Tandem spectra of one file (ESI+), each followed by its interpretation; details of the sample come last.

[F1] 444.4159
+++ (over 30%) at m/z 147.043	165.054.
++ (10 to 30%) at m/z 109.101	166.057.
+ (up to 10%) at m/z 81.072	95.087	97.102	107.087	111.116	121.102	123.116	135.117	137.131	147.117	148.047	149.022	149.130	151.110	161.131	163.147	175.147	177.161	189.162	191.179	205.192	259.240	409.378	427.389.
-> Ion formula C30H54NO+; adduct and structure open. This scan alone may not settle the call. Some main peaks are unassigned, so the spectrum may be mixed. Eluted at 15.0 min.

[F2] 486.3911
+++ (over 30%) at m/z 423.324 [C29H43O2+ (loss of C2H9NO)]	424.328.
++ (10 to 30%) at m/z 165.090 [C10H13O2+]	217.121 [C14H17O2+]	413.375 [C29H49O+ (loss of C2H3NO2)].
+ (up to 10%) at m/z 85.103	109.103 [C8H13+]	123.116 [C9H15+]	125.131	135.117	166.092	175.074 [C11H11O2+]	189.088	203.180 [C15H23+]	205.120 [C13H17O2+]	206.128	207.101	231.137	245.152	283.241	287.202	301.207	395.364 [C29H47+ (loss of C2H5NO3)]	396.372	409.378	414.377	425.329	431.344.
-> Best ion formula, uncertain: C31H52NO3+. This scan alone may not settle the call. (p = 0.62). Eluted at 15.4 min.

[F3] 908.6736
+++ (over 30%) at m/z 908.678 [C50H95NNaO11+ precursor].
+ (up to 10%) at m/z 95.086 [C7H11+]	230.138	239.097	297.264	313.181 [C20H25O3+]	337.195	355.184	369.317 [C26H41O+]	407.368	408.369	418.185	419.184	425.377	426.383	436.184	447.340 [C26H48NaO4+]	467.390	530.308	535.351 [C27H51O10+]	536.347 [C26H50NO10+]	548.323	590.330	660.455	702.455	720.469	891.245	893.634.
-> Best ion formula, uncertain: C50H95NNaO11+. Another ion of the same compound would help confirm this. (p = 0.81). Eluted at 15.7 min.

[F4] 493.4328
+++ (over 30%) at m/z 475.399	476.401.
++ (10 to 30%) at m/z 443.386.
+ (up to 10%) at m/z 107.052	107.087	119.085 [C9H11+]	123.042	135.043	135.081 [C9H11O+]	141.097	147.082	149.097 [C10H13O+]	165.090 [C10H13O2+]	167.104	171.013	181.083	223.116	403.321	415.409	419.227	444.395	457.391	475.300	476.296	477.304	477.396	478.401	479.397.
-> Best ion formula, uncertain: C30H57N2O3+. Another ion of the same compound would help confirm this. (p = 0.75). Eluted at 16.0 min.

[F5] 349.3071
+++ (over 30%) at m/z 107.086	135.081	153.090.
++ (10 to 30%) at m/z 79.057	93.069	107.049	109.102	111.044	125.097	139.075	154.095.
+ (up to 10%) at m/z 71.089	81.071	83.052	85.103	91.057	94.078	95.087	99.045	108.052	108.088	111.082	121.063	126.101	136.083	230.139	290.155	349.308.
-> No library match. Ranked ion formulas (unconfirmed): C23H41O2+ (score 0.37, explains 73%). Fragments with one fitting formula: 111.082 C7H11O+, 109.102 C8H13+, 107.086 C8H11+, 81.071 C6H9+. Eluted at 15.8 min.

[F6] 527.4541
+++ (over 30%) at m/z 107.048 [C7H7O+]	149.096 [C10H13O+]	191.178 [C14H23+]	409.382	410.385.
++ (10 to 30%) at m/z 97.099 [C7H13+]	108.052	109.100 [C8H13+]	121.099 [C9H13+]	147.117 [C11H15+]	149.126	163.145 [C7H19N2O2+]	164.089	177.125 [C12H17O+]	177.163 [C13H21+]	192.175 [C13H22N+]	203.175 [C10H23N2O2+]	205.199	217.194 [C16H25+]	219.211 [C16H27+]	255.226	284.292 [C18H38NO+]	490.470	525.388.
+ (up to 10%) at m/z 125.133 [C9H17+]	135.079 [C9H11O+]	135.115 [C10H15+]	298.246.
-> Best ion formula, uncertain: C34H59N2O2+. Another ion of the same compound would help confirm this. (p = 0.84). Eluted at 17.0 min.

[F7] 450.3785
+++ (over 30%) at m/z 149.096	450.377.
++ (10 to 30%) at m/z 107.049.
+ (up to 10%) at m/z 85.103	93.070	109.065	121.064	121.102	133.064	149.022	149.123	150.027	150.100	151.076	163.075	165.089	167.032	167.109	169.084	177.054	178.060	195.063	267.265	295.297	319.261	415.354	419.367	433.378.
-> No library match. Formula: undetermined. Fragments with one fitting formula: 121.102 C9H13+, 93.070 C7H9+. Eluted at 15.5 min.

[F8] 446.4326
+++ (over 30%) at m/z 95.086 [C7H11+]	109.101 [C8H13+]	123.117 [C9H15+]	137.132 [C10H17+]	149.132 [C11H17+]	163.148 [C12H19+]	429.407 [C30H53O+ (loss of NH3)]	430.410.
++ (10 to 30%) at m/z 81.072	111.116 [C8H15+]	121.102 [C9H13+]	135.116 [C10H15+]	139.111 [C9H15O+]	149.023	151.146 [C11H19+]	165.163 [C12H21+]	177.162 [C13H21+]	179.178 [C13H23+]	191.178 [C14H23+]	217.193 [C16H25+]	219.208 [C16H27+]	249.220 [C17H29O+]	261.255 [C19H33+]	343.334 [C25H43+]	409.383	410.384	427.390	428.392.
-> C30H56NO+; most likely C30H52O as [M+NH4]+. No structure assigned. (p = 0.85). Eluted at 16.2 min.

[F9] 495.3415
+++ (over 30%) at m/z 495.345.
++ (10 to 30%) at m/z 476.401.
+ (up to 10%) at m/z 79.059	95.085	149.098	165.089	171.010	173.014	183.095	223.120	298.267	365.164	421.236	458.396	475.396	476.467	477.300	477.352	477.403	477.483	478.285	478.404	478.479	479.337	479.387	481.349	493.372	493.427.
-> Best ion formula, uncertain: C30H48NaO4+. Another ion of the same compound would help confirm this. Eluted at 15.5 min.

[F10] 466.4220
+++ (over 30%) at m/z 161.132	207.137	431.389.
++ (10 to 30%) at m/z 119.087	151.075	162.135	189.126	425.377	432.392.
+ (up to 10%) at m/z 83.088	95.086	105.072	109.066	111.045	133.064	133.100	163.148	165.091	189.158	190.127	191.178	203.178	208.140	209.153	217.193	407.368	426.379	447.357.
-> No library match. Ranked ion formulas (unconfirmed): C29H56NO3+ (score 0.33, explains 74%). Eluted at 16.4 min.

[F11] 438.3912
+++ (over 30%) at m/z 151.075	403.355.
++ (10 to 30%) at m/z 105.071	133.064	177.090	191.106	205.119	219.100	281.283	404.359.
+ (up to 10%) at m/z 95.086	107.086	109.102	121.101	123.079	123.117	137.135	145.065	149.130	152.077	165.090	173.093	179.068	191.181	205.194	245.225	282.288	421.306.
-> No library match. Ranked ion formulas (unconfirmed): C27H52NO3+ (score 0.45, explains 81%). Neutral losses: H2O + NH3 to 403.355. Eluted at 15.5 min.

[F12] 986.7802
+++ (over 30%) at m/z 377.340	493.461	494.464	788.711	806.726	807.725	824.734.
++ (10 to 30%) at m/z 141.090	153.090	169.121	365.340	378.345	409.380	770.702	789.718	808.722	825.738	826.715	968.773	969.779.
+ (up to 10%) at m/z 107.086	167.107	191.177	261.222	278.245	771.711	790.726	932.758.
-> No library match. Formula: undetermined. Neutral losses: H2O to 968.773, C6H10O5 to 824.734. Eluted at 17.1 min.

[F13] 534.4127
+++ (over 30%) at m/z 177.053 [C10H9O3+]	195.064 [C10H11O4+]	473.362 [C30H49O4+ (loss of C2H7NO)].
++ (10 to 30%) at m/z 95.089	109.103 [C8H13+]	135.116 [C10H15+]	149.132 [C11H17+]	177.163 [C13H21+]	178.058	189.163 [C14H21+]	196.067	203.178 [C15H23+]	399.323 [C27H43O2+]	474.364	495.337.
+ (up to 10%) at m/z 97.101 [C7H13+]	121.101 [C9H13+]	137.132 [C10H17+]	147.115 [C11H15+]	151.147 [C11H19+]	161.134	163.147 [C12H19+]	191.178 [C14H23+]	217.196 [C16H25+]	299.272 [C22H35+]	355.338 [C26H43+]	457.369 [C30H49O3+ (loss of C2H7NO2)]	459.349 [C29H47O4+ (loss of C3H9NO)].
-> Best ion formula, uncertain: C32H56NO5+. (p = 0.51). Eluted at 15.5 min.

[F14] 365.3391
+++ (over 30%) at m/z 141.091 [C8H13O2+]	169.122 [C10H17O2+].
++ (10 to 30%) at m/z 95.086 [C7H11+]	123.080 [C8H11O+]	123.117 [C9H15+]	151.111 [C10H15O+]	170.125.
+ (up to 10%) at m/z 81.072	85.103	99.044	109.065	109.101	113.061	133.099	142.094	365.338 [C24H45O2+ precursor].
-> Ion formula C24H45O2+; adduct and structure open. This scan alone may not settle the call. (p = 0.97). Eluted at 17.0 min.

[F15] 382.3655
+++ (over 30%) at m/z 141.091 [C8H13O2+].
++ (10 to 30%) at m/z 95.087 [C7H11+]	142.094	365.340 [C24H45O2+ (loss of NH3)].
+ (up to 10%) at m/z 123.080 [C8H11O+]	366.344.
-> Best ion formula, uncertain: C24H48NO2+. (p = 0.73). Eluted at 17.1 min.

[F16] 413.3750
+++ (over 30%) at m/z 163.147 [C12H19+]	219.173 [C15H23O+]	219.209 [C16H27+]	413.377 [C29H49O+ precursor].
++ (10 to 30%) at m/z 95.087 [C7H11+]	97.102 [C7H13+]	109.101 [C8H13+]	121.100 [C9H13+]	123.117 [C9H15+]	135.116 [C10H15+]	137.132 [C10H17+]	149.132 [C11H17+]	161.132 [C12H17+]	175.147 [C13H19+]	177.162 [C13H21+]	189.162 [C14H21+]	231.173 [C16H23O+]	233.224 [C17H29+]	271.241 [C20H31+]	395.366 [C29H47+ (loss of H2O)]	396.371.
+ (up to 10%) at m/z 164.150	179.143 [C12H19O+]	191.179 [C14H23+]	201.162 [C15H21+]	203.178 [C15H23+]	205.193 [C15H25+]	329.284 [C23H37O+ (loss of C6H12)].
-> C29H49O+; most likely C29H48O as [M+H]+. No structure assigned. (p = 0.74). Eluted at 15.4 min.

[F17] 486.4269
+++ (over 30%) at m/z 81.072	95.086 [C7H11+]	109.101 [C8H13+]	123.116 [C9H15+]	135.116 [C10H15+]	137.132 [C10H17+]	149.132 [C11H17+]	163.147 [C12H19+]	175.147 [C13H19+]	177.162 [C13H21+]	191.179 [C14H23+]	203.179 [C15H23+]	217.194 [C16H25+]	257.225 [C19H29+]	259.241 [C19H31+]	409.382 [C30H49+ (loss of C2H7NO2)]	410.384	425.376 [C30H49O+ (loss of C2H7NO)].
++ (10 to 30%) at m/z 121.101 [C9H13+]	147.116 [C11H15+]	161.132 [C12H17+]	189.162 [C14H21+]	201.161 [C15H21+]	215.179 [C16H23+]	245.226 [C18H29+]	271.240 [C20H31+]	285.256 [C21H33+]	327.302 [C24H39+].
-> C32H56NO2+; most likely C32H52O2 as [M+NH4]+. No structure assigned. Class: Prenol lipids. (p = 0.85). Eluted at 17.0 min.

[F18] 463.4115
+++ (over 30%) at m/z 151.111 [C10H15O+]	169.121 [C10H17O2+].
++ (10 to 30%) at m/z 123.080 [C8H11O+]	141.091 [C8H13O2+]	152.114.
+ (up to 10%) at m/z 81.037	81.071	95.050 [C6H7O+]	95.086 [C7H11+]	97.102 [C7H13+]	107.087	109.101 [C8H13+]	111.117	123.115 [C9H15+]	133.101 [C10H13+]	153.091	170.124	277.289	365.310	403.358	445.406	463.413 [C30H55O3+ precursor].
-> Best ion formula, uncertain: C30H55O3+. (p = 0.65). Eluted at 17.2 min.

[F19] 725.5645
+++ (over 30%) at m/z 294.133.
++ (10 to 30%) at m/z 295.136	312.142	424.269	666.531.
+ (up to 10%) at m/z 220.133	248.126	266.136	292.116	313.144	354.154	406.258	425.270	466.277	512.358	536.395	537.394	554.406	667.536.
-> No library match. Ranked ion formulas (unconfirmed): C41H77N2O8+ (score 0.09, explains 93%). Eluted at 16.4 min.

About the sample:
Source: Euphorbia milii
Instrument: Maxis II q-TOF
Preparation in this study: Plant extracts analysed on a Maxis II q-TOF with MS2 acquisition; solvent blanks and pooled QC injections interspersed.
Material: stem
Dataset: Various plant parts
